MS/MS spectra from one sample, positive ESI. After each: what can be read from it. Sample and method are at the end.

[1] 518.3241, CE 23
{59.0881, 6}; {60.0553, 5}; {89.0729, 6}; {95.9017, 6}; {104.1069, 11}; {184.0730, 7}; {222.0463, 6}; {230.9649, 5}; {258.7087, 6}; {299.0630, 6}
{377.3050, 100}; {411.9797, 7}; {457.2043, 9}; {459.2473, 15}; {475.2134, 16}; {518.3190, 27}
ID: Tentative composition C26H49NO7P+. (p = 0.66). It comes off at 289 s.
Annotated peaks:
m/z 518.3190 C26H49NO7P+ (precursor)
m/z 377.3050 C24H41O3+
m/z 184.0730 C5H15NO4P+
m/z 104.1069 C5H14NO+

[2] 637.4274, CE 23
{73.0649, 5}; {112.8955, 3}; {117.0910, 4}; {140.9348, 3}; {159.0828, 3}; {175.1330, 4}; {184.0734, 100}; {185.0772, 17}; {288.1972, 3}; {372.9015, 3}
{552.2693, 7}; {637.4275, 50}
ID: Tentative composition C32H63NO9P+. The selected precursor is its M+1 isotope peak. (p = 0.72) The spectrum may be mixed. It comes off at 289 s.

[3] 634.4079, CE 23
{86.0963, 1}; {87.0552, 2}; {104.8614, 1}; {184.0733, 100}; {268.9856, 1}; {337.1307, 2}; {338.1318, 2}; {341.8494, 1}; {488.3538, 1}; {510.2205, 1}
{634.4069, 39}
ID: Tentative composition C32H61NO9P+. Likely class: Glycerophospholipids. A better scan would help confirm this. (p = 0.89). It comes off at 290 s.
Annotated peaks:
m/z 634.4069 C32H61NO9P+ (precursor)
m/z 184.0733 C5H15NO4P+

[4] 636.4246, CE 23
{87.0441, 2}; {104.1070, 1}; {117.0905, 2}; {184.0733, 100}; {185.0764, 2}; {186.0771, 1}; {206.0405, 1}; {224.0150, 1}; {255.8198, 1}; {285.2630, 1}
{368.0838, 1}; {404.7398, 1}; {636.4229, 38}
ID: Ion C32H63NO9P+, likely [M+H]+ of C32H62NO9P; structure open. (p = 0.84) The spectrum may be mixed. It comes off at 290 s.
Annotated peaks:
m/z 636.4229 C32H63NO9P+ (precursor)
m/z 184.0733 C5H15NO4P+

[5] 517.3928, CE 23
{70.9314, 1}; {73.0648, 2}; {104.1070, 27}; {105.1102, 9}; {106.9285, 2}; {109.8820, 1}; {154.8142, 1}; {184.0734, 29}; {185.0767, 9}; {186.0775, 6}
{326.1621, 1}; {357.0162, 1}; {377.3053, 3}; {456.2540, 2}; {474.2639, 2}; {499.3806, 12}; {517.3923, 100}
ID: Not annotated. It comes off at 291 s.

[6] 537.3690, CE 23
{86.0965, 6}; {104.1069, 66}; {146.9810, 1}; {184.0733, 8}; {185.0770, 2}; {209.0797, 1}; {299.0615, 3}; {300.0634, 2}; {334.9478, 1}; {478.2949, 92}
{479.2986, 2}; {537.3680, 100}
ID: Mass differences fit C3H9N to 478.2949. It comes off at 291 s.

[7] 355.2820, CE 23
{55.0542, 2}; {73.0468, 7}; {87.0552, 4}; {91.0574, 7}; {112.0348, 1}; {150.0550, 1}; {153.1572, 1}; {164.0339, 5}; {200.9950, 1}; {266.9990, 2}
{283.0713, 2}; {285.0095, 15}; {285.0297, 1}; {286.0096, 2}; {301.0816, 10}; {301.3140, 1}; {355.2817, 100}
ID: Reads as siloxane background ion. A better scan would help confirm this. (p = 0.93) The spectrum may be mixed. It comes off at 292 s.

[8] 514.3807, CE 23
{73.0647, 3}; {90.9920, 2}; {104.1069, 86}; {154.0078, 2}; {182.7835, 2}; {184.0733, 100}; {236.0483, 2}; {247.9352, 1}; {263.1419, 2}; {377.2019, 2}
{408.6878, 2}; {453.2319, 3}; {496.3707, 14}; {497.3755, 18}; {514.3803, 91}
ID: Mass differences fit H2O to 496.3707. It comes off at 292 s.

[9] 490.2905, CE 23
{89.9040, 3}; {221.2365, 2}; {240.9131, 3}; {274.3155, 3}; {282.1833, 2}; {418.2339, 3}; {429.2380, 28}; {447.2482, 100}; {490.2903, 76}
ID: Tentatively the lipid LPE 17:0 (C22H46NO7P, [M+Na]+). (p = 0.68). It comes off at 292 s.
Annotated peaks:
m/z 490.2903 C22H46NNaO7P+ (precursor)
m/z 447.2482 C20H41NaO7P+ loss of C2H5N
m/z 429.2380 C20H39NaO6P+ loss of C2H7NO

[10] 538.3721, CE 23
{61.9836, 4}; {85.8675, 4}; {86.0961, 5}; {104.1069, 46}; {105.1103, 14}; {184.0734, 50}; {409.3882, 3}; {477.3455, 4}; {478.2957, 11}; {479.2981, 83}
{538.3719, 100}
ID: Mass differences fit C3H9N to 479.2981. It comes off at 293 s.

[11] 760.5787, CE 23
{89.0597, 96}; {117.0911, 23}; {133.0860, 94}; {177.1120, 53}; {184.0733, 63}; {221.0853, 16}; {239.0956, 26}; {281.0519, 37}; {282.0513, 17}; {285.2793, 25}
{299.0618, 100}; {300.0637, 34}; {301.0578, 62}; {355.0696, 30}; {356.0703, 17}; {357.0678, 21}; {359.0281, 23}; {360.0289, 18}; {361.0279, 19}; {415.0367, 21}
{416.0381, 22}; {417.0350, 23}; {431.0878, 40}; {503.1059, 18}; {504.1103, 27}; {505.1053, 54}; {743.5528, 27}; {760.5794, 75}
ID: Unknown. The spectrum may be mixed. It comes off at 293 s.

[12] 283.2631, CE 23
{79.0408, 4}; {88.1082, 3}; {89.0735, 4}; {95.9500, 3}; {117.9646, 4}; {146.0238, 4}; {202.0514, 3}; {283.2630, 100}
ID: The ion is C18H35O2+. May be an in-source fragment. It comes off at 294 s.

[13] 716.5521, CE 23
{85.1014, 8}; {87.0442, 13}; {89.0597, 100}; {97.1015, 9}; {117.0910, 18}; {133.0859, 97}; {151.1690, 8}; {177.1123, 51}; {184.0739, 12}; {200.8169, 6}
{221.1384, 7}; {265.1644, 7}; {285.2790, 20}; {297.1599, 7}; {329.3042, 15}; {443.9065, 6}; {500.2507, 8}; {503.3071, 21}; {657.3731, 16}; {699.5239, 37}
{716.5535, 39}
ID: Ion C36H78NO12+, likely [M+NH4]+ of C36H74O12; structure open. (p = 0.73). It comes off at 294 s.
Annotated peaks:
m/z 716.5535 C36H78NO12+ (precursor)
m/z 699.5239 C36H75O12+ loss of NH3
m/z 503.3071 C22H47O12+
m/z 329.3042 C20H41O3+
m/z 285.2790 C18H37O2+
m/z 265.1644 C12H25O6+
m/z 221.1384 C10H21O5+
m/z 184.0739 C9H12O4+•
m/z 177.1123 C8H17O4+
m/z 133.0859 C6H13O3+
m/z 117.0910 C6H13O2+
m/z 97.1015 C7H13+
m/z 89.0597 C4H9O2+
m/z 87.0442 C4H7O2+
m/z 85.1014 C6H13+
Candidates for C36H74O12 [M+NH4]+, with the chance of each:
CCCCCCCCCCCCCCOCCOCCOCCOCCOCCOCCOCCOCCOCCOCCOCCO, p=0.46
something else, p=0.54

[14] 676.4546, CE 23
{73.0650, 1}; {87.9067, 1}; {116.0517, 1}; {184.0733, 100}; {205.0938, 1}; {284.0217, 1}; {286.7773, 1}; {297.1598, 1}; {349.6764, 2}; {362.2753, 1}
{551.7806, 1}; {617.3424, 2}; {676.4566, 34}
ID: Tentative composition C35H67NO9P+. It comes off at 294 s.
Annotated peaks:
m/z 676.4566 C35H67NO9P+ (precursor)
m/z 184.0733 C5H15NO4P+

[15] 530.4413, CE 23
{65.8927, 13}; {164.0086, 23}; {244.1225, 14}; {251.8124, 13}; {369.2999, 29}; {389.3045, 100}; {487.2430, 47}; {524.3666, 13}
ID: Tentative composition C30H60NO6+. Some main peaks are unassigned, so the spectrum may be mixed. It comes off at 294 s.

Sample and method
Organism or sample type: Homo sapiens
MS platform: Thermo Orbitrap Exploris 240
Material: cultured fibroblast cells
Time: 48 hours post infection
Treatment: HCMV infection (TB40/E-GFP)
Strain: HFF-hTERT fibroblasts
This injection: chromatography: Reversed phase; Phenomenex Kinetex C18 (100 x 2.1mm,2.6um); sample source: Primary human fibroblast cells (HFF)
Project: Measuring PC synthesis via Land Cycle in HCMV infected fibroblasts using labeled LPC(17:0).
